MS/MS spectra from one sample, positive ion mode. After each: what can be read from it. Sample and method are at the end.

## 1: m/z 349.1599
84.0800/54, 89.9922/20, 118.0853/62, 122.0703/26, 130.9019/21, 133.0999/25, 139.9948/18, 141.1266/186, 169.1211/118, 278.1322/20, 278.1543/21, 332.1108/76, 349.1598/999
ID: By mass alone: 118.0853 C5H12NO2+, 84.0800 C5H10N+. Commonly read as 84.0800 (lysine or pipecolate immonium), though other structures fit. Eluted at 0.7 min. Energy setting: 27.

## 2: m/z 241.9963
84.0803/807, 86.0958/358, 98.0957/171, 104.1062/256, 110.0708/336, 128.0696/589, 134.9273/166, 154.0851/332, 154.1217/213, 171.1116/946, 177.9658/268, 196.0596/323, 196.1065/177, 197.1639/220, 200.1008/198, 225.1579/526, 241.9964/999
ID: Not annotated. Eluted at 0.7 min. Energy setting: 27.

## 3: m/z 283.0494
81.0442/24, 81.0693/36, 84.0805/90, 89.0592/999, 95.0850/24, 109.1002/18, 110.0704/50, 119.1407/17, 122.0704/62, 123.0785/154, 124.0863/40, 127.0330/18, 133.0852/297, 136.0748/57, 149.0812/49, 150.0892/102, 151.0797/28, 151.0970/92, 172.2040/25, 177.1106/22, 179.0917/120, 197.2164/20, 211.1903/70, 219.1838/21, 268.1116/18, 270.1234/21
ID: By mass alone: 89.0592 C4H9O2+. Commonly read as 89.0592 (polyethylene glycol unit), though other structures fit. Tentative formulas, best first: C10H11N4O4S+ 0.33. The spectrum may be mixed. Eluted at 0.7 min. Energy setting: 27.

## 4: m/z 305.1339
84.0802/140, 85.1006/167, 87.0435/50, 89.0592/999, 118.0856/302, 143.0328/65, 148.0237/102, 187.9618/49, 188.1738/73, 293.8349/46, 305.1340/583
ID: By mass alone: 118.0856 C5H12NO2+, 89.0592 C4H9O2+, 87.0435 C4H7O2+, 85.1006 C6H13+, 84.0802 C5H10N+. Commonly read as 89.0592 (polyethylene glycol unit), though other structures fit. Tentative formulas, best first: C12H21N2O7+ 0.46. Eluted at 0.7 min. Energy setting: 27.

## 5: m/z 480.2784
81.9693/50, 86.0933/62, 86.0959/434 = C5H12N+, 94.1223/54, 104.1064/442 = C5H14NO+, 116.0699/88 = C5H10NO2+, 132.1012/999 = C6H14NO2+, 155.0804/263 = C7H11N2O2+, 183.1478/471 = C10H19N2O+, 184.0721/86, 189.0857/54 = C7H13N2O4+, 206.0540/95 = C9H8N3O3+, 211.1426/165 = C11H19N2O2+, 222.0281/100, 236.9905/331, 240.1684/67 = C12H22N3O2+, 241.9962/126, 252.1327/284 = C12H18N3O3+, 256.9888/55, 259.9835/77, 273.7218/54, 296.0643/514 = C10H10N5O6+, 337.2208/750 = C17H29N4O3+, 365.2162/392 = C18H29N4O4+, 394.1845/65
ID: Tentatively CCC(C)C(NC(=O)C1CCCN1C(=O)CNC(=O)C1CCCN1)C(=O)N1CCCC1C(=O)O or a related isomer (C23H37N5O6, [M+H]+). Likely class: Polypeptides. This scan alone may not settle the call. Eluted at 0.7 min. Energy setting: 27.
Structure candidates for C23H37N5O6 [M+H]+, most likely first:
CCC(C)C(NC(=O)C1CCCN1C(=O)CNC(=O)C1CCCN1)C(=O)N1CCCC1C(=O)O: 0.52
CC(C)CC(NC(=O)C1CCCN1C(=O)CNC(=O)C1CCCN1)C(=O)N1CCCC1C(=O)O (in silico): 0.03
something else: 0.45

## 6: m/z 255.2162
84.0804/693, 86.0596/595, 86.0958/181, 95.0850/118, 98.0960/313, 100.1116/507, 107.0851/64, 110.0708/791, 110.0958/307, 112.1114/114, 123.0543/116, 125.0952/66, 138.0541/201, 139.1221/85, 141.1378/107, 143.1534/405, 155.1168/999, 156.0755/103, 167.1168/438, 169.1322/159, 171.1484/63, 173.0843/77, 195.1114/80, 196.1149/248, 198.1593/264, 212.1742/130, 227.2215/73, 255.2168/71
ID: By mass alone: 143.1534 C8H19N2+, 141.1378 C8H17N2+, 112.1114 C7H14N+, 100.1116 C6H14N+, 98.0960 C6H12N+, 86.0958 C5H12N+, 86.0596 C4H8NO+, 84.0804 C5H10N+. Commonly read as 86.0958 (leucine or isoleucine immonium), 84.0804 (lysine or pipecolate immonium), though other structures fit. The spectrum may be mixed. Eluted at 0.7 min. Energy setting: 27.

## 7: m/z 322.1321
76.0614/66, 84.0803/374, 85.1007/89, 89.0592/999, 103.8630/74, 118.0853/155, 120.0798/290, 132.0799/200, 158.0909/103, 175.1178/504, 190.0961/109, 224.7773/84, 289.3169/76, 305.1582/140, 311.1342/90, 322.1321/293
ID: By mass alone: 118.0853 C5H12NO2+, 89.0592 C4H9O2+, 85.1007 C6H13+, 84.0803 C5H10N+. Commonly read as 89.0592 (polyethylene glycol unit), 84.0803 (lysine or pipecolate immonium), though other structures fit. Eluted at 0.7 min. Energy setting: 27.

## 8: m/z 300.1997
84.0804/128, 86.0959/74, 87.0435/37, 89.0593/999 = C4H9O2+ (*CCOCCO), 95.0814/28, 98.0962/25, 102.0907/71, 102.1196/28, 107.0698/30, 113.0481/26, 116.0701/29, 116.0814/27, 123.1160/41 = C9H15+, 130.0854/30, 133.0852/612 = C6H13O3+ (*CCOCCOCCO), 136.0609/30, 138.0540/40, 139.1220/75, 140.1254/58, 141.1022/34, 143.1532/38, 177.1111/66, 187.1066/62, 195.1220/41 = C8H19O5+ (*OCCOCCOCCOCCO), 210.1111/63, 213.1215/33, 227.2225/31, 283.1735/53 = C12H27O7+ (NH3 lost)
ID: Likely Hexaethylene glycol, OCCOCCOCCOCCOCCOCCO (C12H26O7, [M+NH4]+). The spectrum may be mixed. Eluted at 0.7 min. Energy setting: 27.
Structure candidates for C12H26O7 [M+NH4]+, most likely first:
Hexaethylene glycol, OCCOCCOCCOCCOCCOCCO: 0.87
something else: 0.13

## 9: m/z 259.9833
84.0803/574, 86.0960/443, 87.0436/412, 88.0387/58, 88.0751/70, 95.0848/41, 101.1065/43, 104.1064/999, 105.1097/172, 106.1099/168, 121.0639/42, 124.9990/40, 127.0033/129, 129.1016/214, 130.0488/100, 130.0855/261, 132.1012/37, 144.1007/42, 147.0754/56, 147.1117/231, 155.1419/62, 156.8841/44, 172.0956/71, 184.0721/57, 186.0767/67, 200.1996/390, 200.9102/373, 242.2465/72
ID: Mass differences fit C3H9N to 200.9102. Eluted at 0.7 min. Energy setting: 27.

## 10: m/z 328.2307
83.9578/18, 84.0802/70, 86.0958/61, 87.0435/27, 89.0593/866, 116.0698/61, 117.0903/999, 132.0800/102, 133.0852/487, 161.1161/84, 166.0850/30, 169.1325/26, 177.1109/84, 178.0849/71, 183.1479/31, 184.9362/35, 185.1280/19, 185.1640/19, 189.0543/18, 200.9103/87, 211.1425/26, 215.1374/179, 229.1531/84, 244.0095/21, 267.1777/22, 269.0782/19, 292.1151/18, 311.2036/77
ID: By mass alone: 116.0698 C5H10NO2+, 89.0593 C4H9O2+, 86.0958 C5H12N+, 84.0802 C5H10N+. Commonly read as 89.0593 (polyethylene glycol unit), though other structures fit. Eluted at 0.7 min. Energy setting: 27.

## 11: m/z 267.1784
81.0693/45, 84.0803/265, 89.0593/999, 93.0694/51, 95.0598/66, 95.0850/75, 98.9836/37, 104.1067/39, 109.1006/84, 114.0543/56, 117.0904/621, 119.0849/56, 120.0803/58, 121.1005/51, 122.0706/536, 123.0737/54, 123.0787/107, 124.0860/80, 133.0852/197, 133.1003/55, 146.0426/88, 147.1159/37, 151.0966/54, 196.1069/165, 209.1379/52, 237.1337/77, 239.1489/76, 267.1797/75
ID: By mass alone: 89.0593 C4H9O2+, 84.0803 C5H10N+. Commonly read as 89.0593 (polyethylene glycol unit), 84.0803 (lysine or pipecolate immonium), though other structures fit. Eluted at 0.7 min. Energy setting: 27.

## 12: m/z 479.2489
104.1064/280 = C5H14NO+, 120.0797/42 = C8H10N+, 147.0752/38 = C5H11N2O3+, 184.0723/79 = C7H15KNO2+, 200.9104/58, 208.1363/39, 222.0275/292, 236.9908/190, 241.2097/35, 257.9900/35, 259.9832/43, 296.0641/356, 316.7677/40, 365.6680/34, 366.2088/33, 407.9508/38, 476.6932/45, 479.2491/999 = C23H40KN2O6+ precursor
ID: Tentative composition C23H40KN2O6+. This ion alone may not settle the call. Eluted at 0.7 min. Energy setting: 27.

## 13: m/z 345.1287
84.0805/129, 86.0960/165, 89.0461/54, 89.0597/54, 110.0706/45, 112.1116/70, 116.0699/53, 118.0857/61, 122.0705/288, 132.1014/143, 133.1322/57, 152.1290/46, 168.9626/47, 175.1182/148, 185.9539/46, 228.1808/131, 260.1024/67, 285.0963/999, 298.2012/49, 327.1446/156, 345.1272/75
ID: By mass alone: 133.1322 C6H17N2O+, 118.0857 C5H12NO2+, 116.0699 C5H10NO2+, 112.1116 C7H14N+, 89.0597 C4H9O2+, 86.0960 C5H12N+, 84.0805 C5H10N+. Commonly read as 86.0960 (leucine or isoleucine immonium), though other structures fit. Tentative formulas, best first: C15H25N2O3S2+ 0.14. Eluted at 0.8 min. Energy setting: 27.

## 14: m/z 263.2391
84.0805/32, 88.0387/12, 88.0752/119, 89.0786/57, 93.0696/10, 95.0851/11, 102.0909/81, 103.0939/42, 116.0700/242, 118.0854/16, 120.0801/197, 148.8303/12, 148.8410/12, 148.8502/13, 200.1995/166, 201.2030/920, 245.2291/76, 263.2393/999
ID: The ion is C14H32NO3+. The selected precursor is its M+1 isotope peak. Eluted at 0.8 min. Energy setting: 27.

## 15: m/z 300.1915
81.0693/95 = C6H9+, 84.0802/188 = C5H10N+, 86.0960/106 = C5H12N+, 89.0593/999, 112.1113/92 = C7H14N+, 116.0698/95 = C5H10NO2+, 127.0752/77 = C7H11O2+, 133.0852/587, 139.1221/81 = C8H15N2+, 140.1255/132, 143.1532/74 = C8H19N2+, 187.1058/112 = C8H15N2O3+, 210.1100/72 = C11H16NO3+ (C3H10N2O lost), 283.1741/84, 300.1958/66
ID: Tentative composition C14H26N3O4+. This scan alone may not settle the call. Eluted at 0.8 min. Energy setting: 27.

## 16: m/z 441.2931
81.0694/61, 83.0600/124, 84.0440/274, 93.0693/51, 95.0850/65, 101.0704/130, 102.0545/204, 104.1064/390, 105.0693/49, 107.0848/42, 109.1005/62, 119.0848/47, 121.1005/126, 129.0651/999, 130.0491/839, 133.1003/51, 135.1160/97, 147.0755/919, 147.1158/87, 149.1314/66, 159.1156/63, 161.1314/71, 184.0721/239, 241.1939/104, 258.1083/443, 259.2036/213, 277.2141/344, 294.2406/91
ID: By mass alone: 104.1064 C5H14NO+, 102.0545 C4H8NO2+, 101.0704 C4H9N2O+. Commonly read as 104.1064 (choline), though other structures fit. Eluted at 0.8 min. Energy setting: 27.

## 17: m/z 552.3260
86.0960/25, 104.1064/105 = C5H14NO+, 184.0721/999 = C5H15NO4P+, 222.0276/30, 516.3060/12, 534.3157/33, 552.3258/21 = C26H51NO9P+ precursor
ID: Tentatively the lipid LPC 18:2;O2 (C26H50NO9P, [M+H]+). Eluted at 0.8 min. Energy setting: 27.

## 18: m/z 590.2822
84.1001/12, 86.0960/198 = C5H12N+, 89.0590/21, 104.1064/344 = C5H14NO+, 162.9545/276 = C2H5KO4P+, 178.1152/13, 184.0719/44, 200.9100/49, 222.0271/35, 259.9831/41, 407.2163/390, 441.6974/13, 443.1407/15, 531.1597/27, 531.2078/999 = C23H41KO9P+ (C3H9N lost), 590.2811/180 = C26H50KNO9P+ precursor
ID: Tentative composition C26H50KNO9P+. This ion alone may not settle the call. Eluted at 0.8 min. Energy setting: 27.

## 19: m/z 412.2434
78.0806/137, 78.9291/121, 78.9811/129, 84.0802/141 = C5H10N+, 86.0958/236 = C5H12N+, 113.0589/162 = C6H9O2+, 150.8444/125, 184.0721/709 = C5H15NO4P+, 187.9562/144, 205.8595/131, 207.0127/375, 308.8292/136, 353.2228/176, 412.2421/999 = C18H39NO7P+ precursor
ID: The ion is C18H39NO7P+. Likely class: Glycerophospholipids. This scan alone may not settle the call. Eluted at 0.8 min. Energy setting: 27.

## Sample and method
Organism: Helicoverpa armigera
Acquired on: Thermo Fusion Tribrid Orbitrap
Run details: material: whole larvae; time: mid response (12-24 h); method: positive mode; treatment: artificial diet (control); medium: artificial diet; chromatography: Reversed phase; ACQUITY UPLC HSS T3 (100 x 2.1mm,1.8um)
Project: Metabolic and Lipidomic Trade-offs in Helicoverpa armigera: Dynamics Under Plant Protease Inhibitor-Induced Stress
